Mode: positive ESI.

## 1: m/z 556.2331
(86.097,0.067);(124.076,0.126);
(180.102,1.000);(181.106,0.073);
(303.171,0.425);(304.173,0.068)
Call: Tentative formulas, best first: C25H38N3O9S+ (84% of fragment height). Small ions: 124.076 C7H10NO+, 86.097 C5H12N+. Observed at 3.0 min.

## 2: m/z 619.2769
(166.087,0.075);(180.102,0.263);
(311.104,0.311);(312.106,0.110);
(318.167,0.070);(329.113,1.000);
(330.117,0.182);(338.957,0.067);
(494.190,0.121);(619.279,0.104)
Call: Ion C33H39N4O8+, likely [M+H]+ of C33H38N4O8; structure open. Likely class: Tetrapyrroles and derivatives. Observed at 3.6 min.
Fragment ions: 166.087: C9H12NO2+; 180.102: C10H14NO2+; 311.104: C17H15N2O4+; 318.167: C13H24N3O6+; 329.113: C17H17N2O5+; 619.279: C33H39N4O8+ precursor

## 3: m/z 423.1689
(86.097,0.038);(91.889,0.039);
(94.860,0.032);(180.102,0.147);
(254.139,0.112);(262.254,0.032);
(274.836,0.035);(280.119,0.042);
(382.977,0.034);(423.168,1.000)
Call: Ion C22H28KN2O4+, likely [M+K]+ of C22H28N2O4; structure open. Another ion of the same compound would help confirm this. Observed at 3.2 min.
Fragment ions: 86.097: C5H12N+; 180.102: C10H14NO2+; 254.139: C13H20NO4+ loss of C9H8KN; 423.168: C22H28KN2O4+ precursor

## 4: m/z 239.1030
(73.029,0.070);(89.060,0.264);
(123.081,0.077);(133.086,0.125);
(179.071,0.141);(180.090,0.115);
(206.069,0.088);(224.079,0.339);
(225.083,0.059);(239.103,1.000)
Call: Tentative composition C11H15N2O4+. Observed at 3.1 min.
Fragment ions: 73.029: C3H5O2+ loss of C8H10N2O2; 89.060: C4H9O2+ loss of C7H6N2O2; 123.081: C8H11O+ loss of C3H4N2O3; 179.071: C10H11O3+ loss of CH4N2O; 180.090: C9H12N2O2+•; 206.069: C10H10N2O3+•; 224.079: C10H12N2O4+•; 239.103: C11H15N2O4+ precursor

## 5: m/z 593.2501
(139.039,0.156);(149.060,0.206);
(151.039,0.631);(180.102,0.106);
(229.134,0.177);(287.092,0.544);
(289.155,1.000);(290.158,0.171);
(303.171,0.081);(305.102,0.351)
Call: Tentative formulas, best first: C32H37N2O9+ (84% of fragment height). Small ions: 139.039 C7H7O3+. Observed at 4.1 min.

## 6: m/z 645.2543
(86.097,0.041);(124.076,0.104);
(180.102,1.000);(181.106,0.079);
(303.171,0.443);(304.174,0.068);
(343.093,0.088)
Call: Tentative formulas, best first: C27H42N4O12P+ (85% of fragment height). Small ions: 124.076 C7H10NO+. Observed at 3.2 min.

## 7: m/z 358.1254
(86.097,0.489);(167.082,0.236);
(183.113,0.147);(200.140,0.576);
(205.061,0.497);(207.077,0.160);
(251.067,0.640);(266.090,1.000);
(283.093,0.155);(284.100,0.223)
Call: Tentative formulas, best first: C14H20N3O8+ (93% of fragment height). Top candidate: [M+H]+ of C14H19N3O8. Assuming C14H20N3O8+: assigned ions: 283.093 C12H15N2O6+, 251.067 C11H11N2O5+, 207.077 C10H11N2O3+, 205.061 C10H9N2O3+, 183.113 C9H15N2O2+, 167.082 C8H11N2O2+, 86.097 C5H12N+. Precursor loses C2H5NO2 to 283.093. Observed at 2.5 min.

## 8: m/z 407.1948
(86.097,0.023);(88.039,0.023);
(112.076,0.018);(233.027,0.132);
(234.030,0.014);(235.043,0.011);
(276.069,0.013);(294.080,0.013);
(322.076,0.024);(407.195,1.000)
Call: Composition C22H28N2NaO4+; not identified further. Another ion of the same compound would help confirm this. Observed at 3.1 min.

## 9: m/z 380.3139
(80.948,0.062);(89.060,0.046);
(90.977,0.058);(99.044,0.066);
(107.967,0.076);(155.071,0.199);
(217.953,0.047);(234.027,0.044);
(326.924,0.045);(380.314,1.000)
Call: Composition C21H43NNaO3+; not identified further. Another ion of the same compound would help confirm this. Observed at 5.4 min.

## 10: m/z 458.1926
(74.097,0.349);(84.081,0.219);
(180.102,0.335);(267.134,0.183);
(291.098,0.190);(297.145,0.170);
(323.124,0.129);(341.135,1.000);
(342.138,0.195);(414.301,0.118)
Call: Tentative formulas, best first: C23H28N3O7+ (92% of fragment height). Top candidate: [M+H]+ of C23H27N3O7. Assuming C23H28N3O7+: main product ions: 341.135 C15H21N2O7+, 323.124 C15H19N2O6+, 297.145 C14H21N2O5+, 291.098 C14H15N2O5+, 267.134 C13H19N2O4+, 180.102 C10H14NO2+, 84.081 C5H10N+, 74.097 C4H12N+. Observed at 3.2 min.

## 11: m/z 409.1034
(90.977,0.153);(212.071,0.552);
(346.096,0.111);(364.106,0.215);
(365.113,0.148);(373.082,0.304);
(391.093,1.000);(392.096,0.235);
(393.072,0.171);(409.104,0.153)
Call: Tentative formulas, best first: C21H17N2O7+ (64% of fragment height). Top candidate: [M+H]+ of C21H16N2O7. Assuming C21H17N2O7+: assigned ions: 393.072 C20H13N2O7+, 391.093 C21H15N2O6+, 373.082 C21H13N2O5+, 365.113 C20H17N2O5+, 212.071 C13H10NO2+. Precursor loses H2O to 391.093, 2 H2O to 373.082, CO2 to 365.113. Observed at 4.1 min.

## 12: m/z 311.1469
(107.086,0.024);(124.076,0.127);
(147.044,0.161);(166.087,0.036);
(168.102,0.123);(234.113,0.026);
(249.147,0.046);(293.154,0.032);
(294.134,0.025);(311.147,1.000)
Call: Composition C14H24NaO6+; not identified further. Another ion of the same compound would help confirm this. Observed at 3.0 min.

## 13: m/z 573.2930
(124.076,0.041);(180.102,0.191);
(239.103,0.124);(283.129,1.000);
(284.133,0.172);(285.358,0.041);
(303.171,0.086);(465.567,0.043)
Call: Tentative formulas, best first: C29H41N4O8+ (76% of fragment height). Observed at 3.3 min.

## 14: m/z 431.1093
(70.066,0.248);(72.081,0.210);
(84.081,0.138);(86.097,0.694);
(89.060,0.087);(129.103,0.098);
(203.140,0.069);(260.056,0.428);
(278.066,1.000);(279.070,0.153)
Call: Tentative formulas, best first: C20H19N2O9+ (92% of fragment height). Assuming C20H19N2O9+: peaks explained: 278.066 C13H12NO6+, 260.056 C13H10NO5+, 89.060 C4H9O2+, 84.081 C5H10N+, 72.081 C4H10N+, 70.066 C4H8N+. Observed at 2.4 min.

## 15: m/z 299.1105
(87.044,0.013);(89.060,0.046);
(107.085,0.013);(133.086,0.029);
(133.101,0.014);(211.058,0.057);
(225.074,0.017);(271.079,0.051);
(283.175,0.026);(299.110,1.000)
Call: [M+Na]+ of C12H20O7; best candidate, uncertain: Triethyl citrate, CCOC(=O)CC(O)(CC(=O)OCC)C(=O)OCC. Observed at 3.6 min.
Chance of each structure for C12H20O7 [M+Na]+: Triethyl citrate, CCOC(=O)CC(O)(CC(=O)OCC)C(=O)OCC, p=0.56; not listed, p=0.44
Fragment ions: 87.044: C4H7O2+; 89.060: C4H9O2+; 107.085: C8H11+ loss of C4H9NaO7; 133.086: C6H13O3+ loss of C6H7NaO4; 133.101: C10H13+ loss of C2H7NaO7; 211.058: C8H12NaO5+ loss of C4H8O2; 225.074: C9H14NaO5+ loss of C3H6O2; 271.079: C10H16NaO7+ loss of C2H4; 299.110: C12H20NaO7+ precursor

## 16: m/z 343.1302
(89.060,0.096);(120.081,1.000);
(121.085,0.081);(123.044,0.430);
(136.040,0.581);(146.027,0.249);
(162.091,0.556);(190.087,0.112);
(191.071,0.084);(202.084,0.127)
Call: Tentative formulas, best first: C13H24N2NaO5S+ (86% of fragment height). Small ions: 123.044 C7H7O2+, 120.081 C8H10N+, 89.060 C4H9O2+. Possible markers: 120.081 (phenylalanine immonium). Observed at 3.4 min.

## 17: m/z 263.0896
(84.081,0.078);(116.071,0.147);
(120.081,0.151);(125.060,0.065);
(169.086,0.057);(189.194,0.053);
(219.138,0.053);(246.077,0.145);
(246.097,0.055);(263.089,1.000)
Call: Small ions: 125.060 C7H9O2+, 120.081 C8H10N+, 116.071 C5H10NO2+, 84.081 C5H10N+. Possible markers: 120.081 (phenylalanine immonium), 84.081 (lysine or pipecolate immonium). Observed at 2.5 min.

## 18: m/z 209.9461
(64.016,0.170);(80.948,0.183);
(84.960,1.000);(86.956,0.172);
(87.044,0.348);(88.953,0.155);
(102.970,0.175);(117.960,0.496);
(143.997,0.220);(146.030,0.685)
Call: No annotation. Observed at 8.4 min.

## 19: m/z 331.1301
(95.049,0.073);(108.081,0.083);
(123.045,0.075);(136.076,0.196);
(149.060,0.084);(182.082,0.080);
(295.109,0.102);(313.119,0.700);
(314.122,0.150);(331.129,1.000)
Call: Ion C17H19N2O5+, likely [M+H]+ of C17H18N2O5; structure open. A better scan would help confirm this. Observed at 2.8 min.
Fragment ions: 95.049: C6H7O+; 108.081: C7H10N+; 123.045: C7H7O2+; 136.076: C8H10NO+ loss of C9H9NO4; 149.060: C9H9O2+ loss of C8H10N2O3; 182.082: C9H12NO3+ loss of C8H7NO2; 295.109: C17H15N2O3+ loss of 2 H2O; 313.119: C17H17N2O4+ loss of H2O; 331.129: C17H19N2O5+ precursor

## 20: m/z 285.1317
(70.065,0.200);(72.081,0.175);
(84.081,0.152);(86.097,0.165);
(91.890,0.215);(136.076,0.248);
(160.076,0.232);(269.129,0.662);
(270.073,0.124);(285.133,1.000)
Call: Small ions: 136.076 C8H10NO+, 86.097 C5H12N+, 84.081 C5H10N+, 72.081 C4H10N+, 70.065 C4H8N+. Possible markers: 136.076 (tyrosine immonium), 86.097 (leucine or isoleucine immonium), 84.081 (lysine or pipecolate immonium). Observed at 2.6 min.

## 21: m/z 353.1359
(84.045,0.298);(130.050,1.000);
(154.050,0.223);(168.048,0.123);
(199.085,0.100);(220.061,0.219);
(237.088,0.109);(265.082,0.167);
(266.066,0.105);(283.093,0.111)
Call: Tentative composition C19H22NaO5+. Another ion of the same compound would help confirm this. Much of the strong signal is not assigned to this ion. Observed at 2.8 min.

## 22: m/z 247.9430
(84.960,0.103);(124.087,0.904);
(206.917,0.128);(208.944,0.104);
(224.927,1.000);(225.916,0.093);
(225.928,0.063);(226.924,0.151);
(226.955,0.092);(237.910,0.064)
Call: Reads as inorganic or metal-containing ion. Observed at 8.6 min.

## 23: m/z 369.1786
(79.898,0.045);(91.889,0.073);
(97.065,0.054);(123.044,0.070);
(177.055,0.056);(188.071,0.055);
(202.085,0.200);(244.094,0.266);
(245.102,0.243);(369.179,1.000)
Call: Small ions: 123.044 C7H7O2+, 97.065 C6H9O+. Observed at 3.5 min.

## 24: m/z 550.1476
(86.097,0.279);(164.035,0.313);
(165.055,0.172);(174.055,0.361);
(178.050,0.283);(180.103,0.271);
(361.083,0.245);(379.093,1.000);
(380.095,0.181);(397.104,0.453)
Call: Small ions: 86.097 C5H12N+. Possible markers: 86.097 (leucine or isoleucine immonium). Observed at 3.0 min.

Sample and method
Organism or sample type: Homo sapiens
MS platform: Q Exactive
Preparation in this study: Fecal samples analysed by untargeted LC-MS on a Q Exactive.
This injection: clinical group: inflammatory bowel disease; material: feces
Project: IBD Stool Samples Metabolomics
Tags: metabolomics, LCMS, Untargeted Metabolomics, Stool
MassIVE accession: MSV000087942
